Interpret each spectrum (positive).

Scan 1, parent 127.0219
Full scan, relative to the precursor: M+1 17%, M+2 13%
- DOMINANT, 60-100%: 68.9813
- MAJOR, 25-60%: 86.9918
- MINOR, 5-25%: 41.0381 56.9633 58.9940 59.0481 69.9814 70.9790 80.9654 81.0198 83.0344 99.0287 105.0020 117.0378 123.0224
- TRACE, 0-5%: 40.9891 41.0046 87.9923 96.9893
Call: Likely magnesium adduct ion: MgC4H7O3+. RT = 0.7 min CE 20.

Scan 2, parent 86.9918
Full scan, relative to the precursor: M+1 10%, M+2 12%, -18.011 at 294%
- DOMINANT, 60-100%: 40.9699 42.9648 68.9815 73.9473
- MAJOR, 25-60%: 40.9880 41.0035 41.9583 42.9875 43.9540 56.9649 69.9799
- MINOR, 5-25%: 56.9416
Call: Reads as inorganic or metal-containing ion. RT = 0.7 min CE 20.

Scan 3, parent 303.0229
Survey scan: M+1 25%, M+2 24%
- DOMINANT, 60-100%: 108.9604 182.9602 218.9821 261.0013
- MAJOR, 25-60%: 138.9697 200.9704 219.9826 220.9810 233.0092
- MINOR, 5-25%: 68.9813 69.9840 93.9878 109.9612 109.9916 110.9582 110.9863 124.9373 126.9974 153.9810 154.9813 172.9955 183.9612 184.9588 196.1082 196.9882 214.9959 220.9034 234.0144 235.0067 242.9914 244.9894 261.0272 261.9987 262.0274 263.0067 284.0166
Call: Reads as inorganic or metal-containing ion. RT = 0.7 min CE 20.

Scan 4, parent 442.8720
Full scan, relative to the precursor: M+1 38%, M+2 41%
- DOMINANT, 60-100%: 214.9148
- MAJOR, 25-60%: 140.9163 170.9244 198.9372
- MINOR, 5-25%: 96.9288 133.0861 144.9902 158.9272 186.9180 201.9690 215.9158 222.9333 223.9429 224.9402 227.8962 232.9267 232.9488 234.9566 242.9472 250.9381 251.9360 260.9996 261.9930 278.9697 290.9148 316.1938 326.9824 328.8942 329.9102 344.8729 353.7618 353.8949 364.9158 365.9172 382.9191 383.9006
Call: Reads as inorganic or metal-containing ion. RT = 0.8 min CE 20.

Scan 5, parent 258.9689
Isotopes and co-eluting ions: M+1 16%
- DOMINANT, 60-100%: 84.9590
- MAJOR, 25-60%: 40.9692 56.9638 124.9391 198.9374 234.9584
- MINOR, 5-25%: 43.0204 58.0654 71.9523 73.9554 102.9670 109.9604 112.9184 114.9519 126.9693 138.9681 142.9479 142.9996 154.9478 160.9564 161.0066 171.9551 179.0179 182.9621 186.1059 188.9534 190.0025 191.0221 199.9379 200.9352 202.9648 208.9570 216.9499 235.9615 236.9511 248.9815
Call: Reads as inorganic or metal-containing ion. RT = 0.7 min CE 20.

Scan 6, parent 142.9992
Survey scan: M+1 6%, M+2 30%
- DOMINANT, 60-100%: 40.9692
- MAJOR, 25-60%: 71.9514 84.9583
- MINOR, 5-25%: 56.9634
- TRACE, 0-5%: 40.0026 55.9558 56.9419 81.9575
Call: Reads as inorganic or metal-containing ion. RT = 0.7 min CE 20.

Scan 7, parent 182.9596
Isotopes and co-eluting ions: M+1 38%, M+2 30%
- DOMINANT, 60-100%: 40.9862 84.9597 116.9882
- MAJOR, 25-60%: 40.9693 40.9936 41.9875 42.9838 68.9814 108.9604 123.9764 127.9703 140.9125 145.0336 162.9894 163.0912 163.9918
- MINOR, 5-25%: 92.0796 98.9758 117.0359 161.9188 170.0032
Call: Reads as inorganic or metal-containing ion. RT = 0.7 min CE 20.

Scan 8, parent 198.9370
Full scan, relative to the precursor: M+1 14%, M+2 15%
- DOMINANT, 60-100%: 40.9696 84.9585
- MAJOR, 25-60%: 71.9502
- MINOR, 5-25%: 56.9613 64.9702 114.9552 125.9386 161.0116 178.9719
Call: Reads as inorganic or metal-containing ion. RT = 0.7 min CE 20.

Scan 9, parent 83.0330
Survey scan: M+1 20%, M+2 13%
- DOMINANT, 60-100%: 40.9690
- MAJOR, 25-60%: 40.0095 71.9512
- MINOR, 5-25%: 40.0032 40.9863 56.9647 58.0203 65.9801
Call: Reads as inorganic or metal-containing ion. A better scan would help confirm this. RT = 0.7 min CE 20.

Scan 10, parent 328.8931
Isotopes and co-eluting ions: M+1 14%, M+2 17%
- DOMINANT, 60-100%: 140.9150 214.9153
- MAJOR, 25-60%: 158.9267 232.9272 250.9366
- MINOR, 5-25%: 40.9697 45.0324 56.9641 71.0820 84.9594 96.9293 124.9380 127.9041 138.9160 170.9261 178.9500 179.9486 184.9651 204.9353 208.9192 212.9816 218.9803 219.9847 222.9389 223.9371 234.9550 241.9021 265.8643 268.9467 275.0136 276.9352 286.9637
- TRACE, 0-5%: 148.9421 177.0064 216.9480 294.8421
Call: Reads as inorganic or metal-containing ion. RT = 0.7 min CE 20.

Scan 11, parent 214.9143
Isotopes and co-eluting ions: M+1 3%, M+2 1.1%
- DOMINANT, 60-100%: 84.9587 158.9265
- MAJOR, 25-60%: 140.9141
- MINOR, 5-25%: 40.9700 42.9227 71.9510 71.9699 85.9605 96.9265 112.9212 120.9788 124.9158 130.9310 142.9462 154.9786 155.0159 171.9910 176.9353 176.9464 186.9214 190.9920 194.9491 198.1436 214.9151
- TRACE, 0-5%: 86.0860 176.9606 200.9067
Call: Reads as inorganic or metal-containing ion. RT = 0.7 min CE 20.

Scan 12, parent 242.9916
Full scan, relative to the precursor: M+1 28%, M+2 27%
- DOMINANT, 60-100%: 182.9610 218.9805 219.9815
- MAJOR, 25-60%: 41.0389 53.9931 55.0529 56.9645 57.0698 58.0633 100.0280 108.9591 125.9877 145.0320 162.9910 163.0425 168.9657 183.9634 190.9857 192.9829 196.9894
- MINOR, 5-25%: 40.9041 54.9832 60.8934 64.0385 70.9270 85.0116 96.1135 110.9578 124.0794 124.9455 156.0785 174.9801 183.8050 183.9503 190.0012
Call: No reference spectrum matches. Formula: undetermined. Fragments with one fitting formula: 41.0389 C3H5+. RT = 0.7 min CE 20.

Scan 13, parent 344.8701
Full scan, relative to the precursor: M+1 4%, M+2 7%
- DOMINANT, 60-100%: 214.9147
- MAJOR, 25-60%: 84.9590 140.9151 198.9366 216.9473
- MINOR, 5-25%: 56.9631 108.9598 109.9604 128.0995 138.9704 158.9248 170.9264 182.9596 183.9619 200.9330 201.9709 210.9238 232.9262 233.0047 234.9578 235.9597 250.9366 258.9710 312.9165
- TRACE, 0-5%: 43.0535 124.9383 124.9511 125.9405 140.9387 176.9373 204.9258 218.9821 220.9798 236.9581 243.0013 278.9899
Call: Reads as inorganic or metal-containing ion. RT = 0.8 min CE 20.

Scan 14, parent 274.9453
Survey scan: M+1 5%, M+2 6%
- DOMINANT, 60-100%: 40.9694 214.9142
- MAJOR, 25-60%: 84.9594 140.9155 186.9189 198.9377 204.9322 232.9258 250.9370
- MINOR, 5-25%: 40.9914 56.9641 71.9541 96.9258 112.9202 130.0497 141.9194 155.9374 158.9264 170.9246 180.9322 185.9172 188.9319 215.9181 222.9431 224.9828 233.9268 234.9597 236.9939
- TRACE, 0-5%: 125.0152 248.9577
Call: Reads as inorganic or metal-containing ion. RT = 0.8 min CE 20.

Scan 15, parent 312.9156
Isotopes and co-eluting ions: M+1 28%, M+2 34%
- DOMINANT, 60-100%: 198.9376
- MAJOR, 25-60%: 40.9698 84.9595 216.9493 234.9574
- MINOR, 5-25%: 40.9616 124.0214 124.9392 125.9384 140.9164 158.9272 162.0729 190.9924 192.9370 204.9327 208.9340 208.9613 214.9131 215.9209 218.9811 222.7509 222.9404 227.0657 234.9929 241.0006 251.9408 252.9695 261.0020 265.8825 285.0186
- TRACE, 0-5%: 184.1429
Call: Reads as inorganic or metal-containing ion. RT = 0.8 min CE 20.

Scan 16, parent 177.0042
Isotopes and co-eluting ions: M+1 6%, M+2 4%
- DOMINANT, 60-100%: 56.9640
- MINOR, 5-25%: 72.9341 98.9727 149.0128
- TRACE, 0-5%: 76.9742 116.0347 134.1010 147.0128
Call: Reads as inorganic or metal-containing ion. RT = 0.7 min CE 20.

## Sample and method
Organism or sample type: Homo sapiens
MS platform: Bruker TIMS tof MS
Study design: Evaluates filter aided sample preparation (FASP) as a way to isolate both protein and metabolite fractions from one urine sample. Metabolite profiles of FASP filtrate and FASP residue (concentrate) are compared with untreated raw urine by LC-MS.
This injection: material: urine; extract: FASP filtrate; sample source: Urine; factor: Metabolite peak Area; chromatography: Reversed phase; Bruker Intensity Solo 1.8 C18-2 (2.1 × 100 mm 1.8 μm 90 Å)
Title: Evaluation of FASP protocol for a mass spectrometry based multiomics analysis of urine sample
